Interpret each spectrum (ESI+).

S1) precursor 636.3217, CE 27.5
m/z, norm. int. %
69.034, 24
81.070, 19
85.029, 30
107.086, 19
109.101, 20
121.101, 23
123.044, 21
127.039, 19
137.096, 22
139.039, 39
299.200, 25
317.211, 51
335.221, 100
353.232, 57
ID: Likely formula C29H46O14 ([M+NH4]+, ion C29H50NO14+). Confidence 0.80.
Peaks: m/z 69.034 C4H5O+ | m/z 81.070 C6H9+ | m/z 85.029 C4H5O2+ | m/z 107.086 C8H11+ | m/z 109.101 C8H13+ | m/z 121.101 C9H13+ | m/z 123.044 C7H7O2+ | m/z 127.039 C6H7O3+ | m/z 137.096 C9H13O+ | m/z 139.039 C7H7O3+ | m/z 299.200 C20H27O2+ | m/z 317.211 C20H29O3+ | m/z 335.221 C20H31O4+ | m/z 353.232 C20H33O5+

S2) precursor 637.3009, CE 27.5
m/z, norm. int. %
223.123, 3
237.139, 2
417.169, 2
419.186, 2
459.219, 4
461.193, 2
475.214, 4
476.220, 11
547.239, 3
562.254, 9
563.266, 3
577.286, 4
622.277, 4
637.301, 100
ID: Likely formula C37H40N4O6 ([M+H]+, ion C37H41N4O6+). Confidence 0.85.
Peaks: m/z 223.123 C15H15N2+ | m/z 237.139 C16H17N2+ | m/z 461.193 C26H27N3O5+• | m/z 563.266 C34H35N4O4+ (loss of C3H6O2) | m/z 622.277 C36H38N4O6+• | m/z 637.301 C37H41N4O6+ (precursor)

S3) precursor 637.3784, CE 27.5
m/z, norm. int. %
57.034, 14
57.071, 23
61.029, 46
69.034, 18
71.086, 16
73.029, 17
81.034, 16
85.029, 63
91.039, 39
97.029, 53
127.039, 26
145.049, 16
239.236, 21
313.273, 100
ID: Best ion formula, uncertain: C31H57O13+.
Peaks: m/z 57.034 C3H5O+ | m/z 57.071 C4H9+ | m/z 61.029 C2H5O2+ | m/z 69.034 C4H5O+ | m/z 71.086 C5H11+ | m/z 73.029 C3H5O2+ | m/z 81.034 C5H5O+ | m/z 85.029 C4H5O2+ | m/z 91.039 C3H7O3+ | m/z 97.029 C5H5O2+ | m/z 127.039 C6H7O3+ | m/z 145.049 C6H9O4+ | m/z 239.236 C16H31O+ | m/z 313.273 C19H37O3+

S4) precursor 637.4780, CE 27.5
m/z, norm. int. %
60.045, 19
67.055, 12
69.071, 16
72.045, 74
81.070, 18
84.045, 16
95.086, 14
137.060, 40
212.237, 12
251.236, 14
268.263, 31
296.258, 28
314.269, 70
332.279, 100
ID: Fragments with one fitting formula: 95.086 C7H11+, 84.045 C4H6NO+, 81.070 C6H9+.

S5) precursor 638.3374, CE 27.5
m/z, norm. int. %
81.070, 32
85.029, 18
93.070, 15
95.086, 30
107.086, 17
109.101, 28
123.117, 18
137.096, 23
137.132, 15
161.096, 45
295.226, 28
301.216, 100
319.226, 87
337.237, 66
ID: Candidate ion formulas, none certain: C29H52NO14+, score 0.78. If C29H52NO14+: fragment formulas: 337.237 C20H33O4+, 319.226 C20H31O3+, 301.216 C20H29O2+, 295.226 C18H31O3+, 161.096 C11H13O+, 137.132 C10H17+, 137.096 C9H13O+, 123.117 C9H15+, 109.101 C8H13+, 107.086 C8H11+, 95.086 C7H11+, 93.070 C7H9+, 85.029 C4H5O2+, 81.070 C6H9+.

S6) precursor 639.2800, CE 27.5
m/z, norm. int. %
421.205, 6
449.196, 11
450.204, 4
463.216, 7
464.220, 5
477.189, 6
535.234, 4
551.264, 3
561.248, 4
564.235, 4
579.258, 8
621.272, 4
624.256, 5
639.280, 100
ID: Likely formula C36H38N4O7 ([M+H]+, ion C36H39N4O7+). Confidence 0.80.
Peaks: m/z 421.205 C29H27NO2+• | m/z 463.216 C34H27N2+ (loss of C2H12N2O7) | m/z 535.234 C32H31N4O4+ (loss of C4H8O3) | m/z 551.264 C33H35N4O4+ (loss of C3H4O3) | m/z 561.248 C34H33N4O4+ (loss of C2H6O3) | m/z 579.258 C34H35N4O5+ (loss of C2H4O2) | m/z 621.272 C36H37N4O6+ (loss of H2O) | m/z 624.256 C35H36N4O7+• | m/z 639.280 C36H39N4O7+ (precursor)

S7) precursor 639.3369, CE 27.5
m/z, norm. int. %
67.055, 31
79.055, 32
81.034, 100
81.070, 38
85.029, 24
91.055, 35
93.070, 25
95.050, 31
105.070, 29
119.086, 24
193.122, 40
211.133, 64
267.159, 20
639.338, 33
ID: Best ion formula, uncertain: C33H51O12+. Confidence 0.81.
Peaks: m/z 67.055 C5H7+ | m/z 79.055 C6H7+ | m/z 81.034 C5H5O+ | m/z 81.070 C6H9+ | m/z 85.029 C4H5O2+ | m/z 91.055 C7H7+ | m/z 93.070 C7H9+ | m/z 95.050 C6H7O+ | m/z 105.070 C8H9+ | m/z 119.086 C9H11+ | m/z 193.122 C12H17O2+ | m/z 211.133 C12H19O3+ | m/z 267.159 C15H23O4+ | m/z 639.338 C33H51O12+ (precursor)

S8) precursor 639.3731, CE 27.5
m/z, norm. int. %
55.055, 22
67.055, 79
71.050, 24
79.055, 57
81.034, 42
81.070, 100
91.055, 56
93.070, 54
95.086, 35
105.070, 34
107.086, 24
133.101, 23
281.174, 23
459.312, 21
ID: Fragments with one fitting formula: 133.101 C10H13+, 107.086 C8H11+, 105.070 C8H9+, 95.086 C7H11+, 93.070 C7H9+, 91.055 C7H7+, 81.070 C6H9+, 81.034 C5H5O+, 79.055 C6H7+.

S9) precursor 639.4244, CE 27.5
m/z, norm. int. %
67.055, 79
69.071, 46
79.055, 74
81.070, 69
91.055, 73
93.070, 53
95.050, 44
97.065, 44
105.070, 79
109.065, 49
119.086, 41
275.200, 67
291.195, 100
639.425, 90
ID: Fragments with one fitting formula: 119.086 C9H11+, 109.065 C7H9O+, 105.070 C8H9+, 97.065 C6H9O+, 95.050 C6H7O+, 93.070 C7H9+, 91.055 C7H7+, 81.070 C6H9+, 79.055 C6H7+.

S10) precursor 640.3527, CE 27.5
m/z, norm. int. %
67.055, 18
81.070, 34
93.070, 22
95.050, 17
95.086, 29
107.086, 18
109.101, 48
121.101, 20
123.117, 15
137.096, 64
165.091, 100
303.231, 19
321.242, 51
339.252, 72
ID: Likely formula C29H50O14 ([M+NH4]+, ion C29H54NO14+). Confidence 0.85.
Peaks: m/z 67.055 C5H7+ | m/z 81.070 C6H9+ | m/z 93.070 C7H9+ | m/z 95.050 C6H7O+ | m/z 95.086 C7H11+ | m/z 107.086 C8H11+ | m/z 109.101 C8H13+ | m/z 121.101 C9H13+ | m/z 123.117 C9H15+ | m/z 137.096 C9H13O+ | m/z 165.091 C10H13O2+ | m/z 303.231 C20H31O2+ | m/z 321.242 C20H33O3+ | m/z 339.252 C20H35O4+

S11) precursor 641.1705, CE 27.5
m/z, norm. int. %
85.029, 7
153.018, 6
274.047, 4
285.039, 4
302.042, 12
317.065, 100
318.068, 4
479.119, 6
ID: Likely formula C28H32O17 ([M+H]+, ion C28H33O17+). Confidence 0.99.
Chance of each structure for C28H32O17 [M+H]+: Isorhamnetin 3-gentiobioside, COc1cc(-c2oc3cc(O)cc(O)c3c(=O)c2OC2OC(COC3OC(CO)C(O)C(O)C3O)C(O)C(O)C2O)ccc1O (0.30) | Isorhamnetin 3-sophoroside, COc1cc(-c2oc3cc(O)cc(O)c3c(=O)c2OC2OC(CO)C(O)C(O)C2OC2OC(CO)C(O)C(O)C2O)ccc1O (0.09) | RH-Mpap, COc1cc(O)c2c(=O)c(OC3OC(CO)C(O)C(O)C3OC3OC(CO)C(O)C(O)C3O)c(-c3ccc(O)c(O)c3)oc2c1 (0.03) | not listed (0.58)
Peaks: m/z 85.029 C4H5O2+ | m/z 153.018 C7H5O4+ | m/z 302.042 C15H10O7+• | m/z 317.065 C16H13O7+ | m/z 479.119 C22H23O12+ (loss of C6H10O5)

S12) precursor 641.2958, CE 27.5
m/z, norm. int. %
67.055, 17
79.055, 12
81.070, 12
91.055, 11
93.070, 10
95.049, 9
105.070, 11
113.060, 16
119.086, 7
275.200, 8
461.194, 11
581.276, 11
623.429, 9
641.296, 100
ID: Mass differences fit C2H4O2 to 581.276. Fragments with one fitting formula: 119.086 C9H11+, 113.060 C6H9O2+, 105.070 C8H9+, 95.049 C6H7O+, 93.070 C7H9+, 91.055 C7H7+, 81.070 C6H9+, 79.055 C6H7+.

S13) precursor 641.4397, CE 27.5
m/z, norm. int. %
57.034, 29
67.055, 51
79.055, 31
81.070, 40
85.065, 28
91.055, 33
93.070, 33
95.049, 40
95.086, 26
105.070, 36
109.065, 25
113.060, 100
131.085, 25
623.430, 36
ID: Mass differences fit H2O to 623.430. Fragments with one fitting formula: 131.085 C10H11+, 113.060 C6H9O2+, 109.065 C7H9O+, 105.070 C8H9+, 95.086 C7H11+, 95.049 C6H7O+, 93.070 C7H9+, 91.055 C7H7+, 85.065 C5H9O+, 81.070 C6H9+, 79.055 C6H7+.

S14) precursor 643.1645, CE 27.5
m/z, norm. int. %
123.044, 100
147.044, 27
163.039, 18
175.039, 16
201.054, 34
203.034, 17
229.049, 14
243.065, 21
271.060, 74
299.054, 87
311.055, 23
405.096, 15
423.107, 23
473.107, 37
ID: Best ion formula, uncertain: C31H31O15+. Confidence 0.87.
Chance of each structure for C31H30O15 [M+H]+: O=C(C=Cc1ccc(O)c(O)c1)OC1C(O)CC(O)(C(=O)O)CC1OC(=O)C1C2OC(CO)(C=CC2=O)C1c1ccc(O)c(O)c1 (0.06) | O=C(OC1CC(O)(C(=O)O)CC(O)C1O)C1C(c2ccc(O)cc2)Oc2c(O)c(O)cc3c2C1C(O)C(c1ccc(O)c(O)c1)O3 (in silico) (0.04) | not listed (0.90)
Peaks: m/z 123.044 C7H7O2+ | m/z 147.044 C9H7O2+ | m/z 163.039 C9H7O3+ | m/z 175.039 C10H7O3+ | m/z 201.054 C12H9O3+ | m/z 203.034 C11H7O4+ | m/z 229.049 C13H9O4+ | m/z 243.065 C14H11O4+ | m/z 271.060 C15H11O5+ | m/z 299.054 C16H11O6+ | m/z 311.055 C17H11O6+ | m/z 405.096 C23H17O7+ | m/z 423.107 C23H19O8+ | m/z 473.107 C23H21O11+ (loss of C8H10O4)

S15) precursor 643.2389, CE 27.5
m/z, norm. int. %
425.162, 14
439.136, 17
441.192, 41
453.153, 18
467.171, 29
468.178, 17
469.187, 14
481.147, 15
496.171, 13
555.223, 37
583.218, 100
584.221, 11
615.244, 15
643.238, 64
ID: Best ion formula, uncertain: C34H35N4O9+. Confidence 0.81.
Peaks: m/z 439.136 C22H21N3O7+• | m/z 481.147 C24H23N3O8+• | m/z 496.171 C25H26N3O8+ (loss of C9H9NO) | m/z 555.223 C31H31N4O6+ (loss of C3H4O3) | m/z 583.218 C32H31N4O7+ (loss of C2H4O2) | m/z 615.244 C33H35N4O8+ (loss of CO) | m/z 643.238 C34H35N4O9+ (precursor)

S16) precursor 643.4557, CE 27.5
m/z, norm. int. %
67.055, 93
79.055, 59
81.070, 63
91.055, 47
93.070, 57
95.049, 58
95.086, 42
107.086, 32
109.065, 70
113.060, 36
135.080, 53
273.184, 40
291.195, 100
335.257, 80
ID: Best ion formula, uncertain: C39H63O7+. Confidence 0.89.
Peaks: m/z 67.055 C5H7+ | m/z 79.055 C6H7+ | m/z 81.070 C6H9+ | m/z 91.055 C7H7+ | m/z 93.070 C7H9+ | m/z 95.049 C6H7O+ | m/z 95.086 C7H11+ | m/z 107.086 C8H11+ | m/z 109.065 C7H9O+ | m/z 113.060 C6H9O2+ | m/z 135.080 C9H11O+ | m/z 273.184 C18H25O2+ | m/z 291.195 C18H27O3+ | m/z 335.257 C21H35O3+

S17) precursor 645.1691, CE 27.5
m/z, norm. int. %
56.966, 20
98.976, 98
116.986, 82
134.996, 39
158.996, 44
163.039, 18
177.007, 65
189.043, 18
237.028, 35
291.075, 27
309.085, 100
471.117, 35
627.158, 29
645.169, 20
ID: Mass differences fit H2O to 627.158.

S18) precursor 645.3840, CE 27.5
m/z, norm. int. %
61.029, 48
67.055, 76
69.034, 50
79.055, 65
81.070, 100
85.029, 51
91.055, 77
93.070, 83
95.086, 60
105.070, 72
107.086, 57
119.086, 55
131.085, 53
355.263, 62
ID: Best ion formula, uncertain: C33H57O12+. Confidence 0.69.
Peaks: m/z 61.029 C2H5O2+ | m/z 67.055 C5H7+ | m/z 69.034 C4H5O+ | m/z 79.055 C6H7+ | m/z 81.070 C6H9+ | m/z 85.029 C4H5O2+ | m/z 91.055 C7H7+ | m/z 93.070 C7H9+ | m/z 95.086 C7H11+ | m/z 105.070 C8H9+ | m/z 107.086 C8H11+ | m/z 119.086 C9H11+ | m/z 131.085 C10H11+

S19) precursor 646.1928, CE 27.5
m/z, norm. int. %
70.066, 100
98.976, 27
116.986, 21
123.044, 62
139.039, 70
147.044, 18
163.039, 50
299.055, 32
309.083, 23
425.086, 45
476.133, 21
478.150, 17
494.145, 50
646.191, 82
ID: Fragments with one fitting formula: 139.039 C7H7O3+, 123.044 C7H7O2+.

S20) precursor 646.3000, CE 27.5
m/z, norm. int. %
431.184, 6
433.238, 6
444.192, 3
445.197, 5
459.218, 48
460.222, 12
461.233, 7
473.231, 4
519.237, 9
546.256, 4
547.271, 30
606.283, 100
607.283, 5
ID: Candidate ion formulas, none certain: C37H44NO9+, score 0.38.

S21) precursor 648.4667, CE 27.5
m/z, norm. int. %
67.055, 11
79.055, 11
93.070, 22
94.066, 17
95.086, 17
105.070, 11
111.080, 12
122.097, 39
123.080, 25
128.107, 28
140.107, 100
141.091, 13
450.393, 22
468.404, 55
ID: Probably HexCer 28:1;O4, C34H65NO10, as [M+H]+. Confidence 0.88.
Peaks: m/z 67.055 C5H7+ | m/z 79.055 C6H7+ | m/z 93.070 C7H9+ | m/z 94.066 C6H8N+ | m/z 95.086 C7H11+ | m/z 105.070 C8H9+ | m/z 111.080 C7H11O+ | m/z 122.097 C8H12N+ | m/z 123.080 C8H11O+ | m/z 128.107 C7H14NO+ | m/z 140.107 C8H14NO+ | m/z 141.091 C8H13O2+ | m/z 450.393 C28H52NO3+ (loss of C6H14O7) | m/z 468.404 C28H54NO4+ (loss of C6H12O6)

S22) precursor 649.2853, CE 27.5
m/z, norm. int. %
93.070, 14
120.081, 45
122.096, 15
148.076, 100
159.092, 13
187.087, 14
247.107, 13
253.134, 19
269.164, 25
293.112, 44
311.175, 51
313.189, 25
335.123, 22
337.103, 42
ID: Fragments with one fitting formula: 159.092 C10H11N2+, 122.096 C8H12N+, 120.081 C8H10N+, 93.070 C7H9+.

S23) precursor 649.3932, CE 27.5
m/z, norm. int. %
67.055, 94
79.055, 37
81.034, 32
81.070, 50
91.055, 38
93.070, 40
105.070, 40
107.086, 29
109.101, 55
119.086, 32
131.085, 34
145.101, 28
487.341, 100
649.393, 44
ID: Mass differences fit C6H10O5 to 487.341. Fragments with one fitting formula: 145.101 C11H13+, 131.085 C10H11+, 119.086 C9H11+, 109.101 C8H13+, 107.086 C8H11+, 105.070 C8H9+, 93.070 C7H9+, 91.055 C7H7+, 81.070 C6H9+, 81.034 C5H5O+, 79.055 C6H7+.

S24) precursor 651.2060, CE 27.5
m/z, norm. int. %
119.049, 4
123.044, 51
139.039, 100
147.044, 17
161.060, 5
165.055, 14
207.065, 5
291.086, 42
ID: Candidate ion formulas, none certain: C34H35O13+, score 0.65. If right, neutral C34H34O13, [M+H]+. If C34H35O13+: main product ions: 291.086 C15H15O6+, 207.065 C11H11O4+, 165.055 C9H9O3+, 161.060 C10H9O2+, 147.044 C9H7O2+, 139.039 C7H7O3+, 123.044 C7H7O2+.

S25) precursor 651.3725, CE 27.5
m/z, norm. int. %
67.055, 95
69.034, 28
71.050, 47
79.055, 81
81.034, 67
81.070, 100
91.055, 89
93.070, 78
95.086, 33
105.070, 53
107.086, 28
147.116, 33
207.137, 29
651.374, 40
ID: Fragments with one fitting formula: 147.116 C11H15+, 107.086 C8H11+, 105.070 C8H9+, 95.086 C7H11+, 93.070 C7H9+, 91.055 C7H7+, 81.070 C6H9+, 81.034 C5H5O+, 79.055 C6H7+.

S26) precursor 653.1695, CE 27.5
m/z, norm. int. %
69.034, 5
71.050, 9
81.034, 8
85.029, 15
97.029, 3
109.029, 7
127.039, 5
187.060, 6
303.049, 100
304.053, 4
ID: [M+H]+ of C29H32O17; a weak lead is CC(=O)OCC1OC(Oc2c(-c3ccc(O)c(O)c3)oc3cc(OC4OC(C)C(O)C(O)C4O)cc(O)c3c2=O)C(O)C(O)C1O or something close to it. Confidence 0.52.
Peaks: m/z 69.034 C4H5O+ | m/z 71.050 C4H7O+ | m/z 81.034 C5H5O+ | m/z 85.029 C4H5O2+ | m/z 109.029 C6H5O2+ | m/z 127.039 C6H7O3+ | m/z 187.060 C8H11O5+ | m/z 303.049 C15H11O7+

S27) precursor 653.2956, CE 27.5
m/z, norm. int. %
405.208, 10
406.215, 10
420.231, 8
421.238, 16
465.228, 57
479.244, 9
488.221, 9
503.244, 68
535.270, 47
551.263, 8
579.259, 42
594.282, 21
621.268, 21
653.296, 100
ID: Likely formula C37H40N4O7 ([M+H]+, ion C37H41N4O7+). Confidence 0.77.
Peaks: m/z 405.208 C27H25N4+ | m/z 406.215 C29H28NO+ | m/z 488.221 C33H30NO3+ (loss of C4H11N3O4) | m/z 551.263 C33H35N4O4+ (loss of C4H6O3) | m/z 579.259 C34H35N4O5+ (loss of C3H6O2) | m/z 621.268 C36H37N4O6+ (loss of CH4O) | m/z 653.296 C37H41N4O7+ (precursor)

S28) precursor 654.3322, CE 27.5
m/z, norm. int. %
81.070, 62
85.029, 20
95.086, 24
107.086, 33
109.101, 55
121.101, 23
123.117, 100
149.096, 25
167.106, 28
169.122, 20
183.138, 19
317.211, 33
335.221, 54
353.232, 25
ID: Candidate ion formulas, none certain: C29H52NO15+, score 0.71. If C29H52NO15+: peaks explained: 353.232 C20H33O5+, 335.221 C20H31O4+, 317.211 C20H29O3+, 183.138 C11H19O2+, 169.122 C10H17O2+, 167.106 C10H15O2+, 149.096 C10H13O+, 123.117 C9H15+, 121.101 C9H13+, 109.101 C8H13+, 107.086 C8H11+, 95.086 C7H11+, 85.029 C4H5O2+, 81.070 C6H9+.

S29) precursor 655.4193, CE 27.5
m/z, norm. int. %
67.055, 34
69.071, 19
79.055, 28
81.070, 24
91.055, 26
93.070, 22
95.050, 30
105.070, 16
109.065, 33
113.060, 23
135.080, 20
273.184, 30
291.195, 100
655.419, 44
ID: Fragments with one fitting formula: 135.080 C9H11O+, 113.060 C6H9O2+, 109.065 C7H9O+, 105.070 C8H9+, 95.050 C6H7O+, 93.070 C7H9+, 91.055 C7H7+, 81.070 C6H9+, 79.055 C6H7+.

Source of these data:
Species named by the depositors: Dioscorea bulbifera
Acquired on: Q Exactive
Data set: Reference metabolome of Dioscorea bulbifera, several tissues, redundant spectra removed
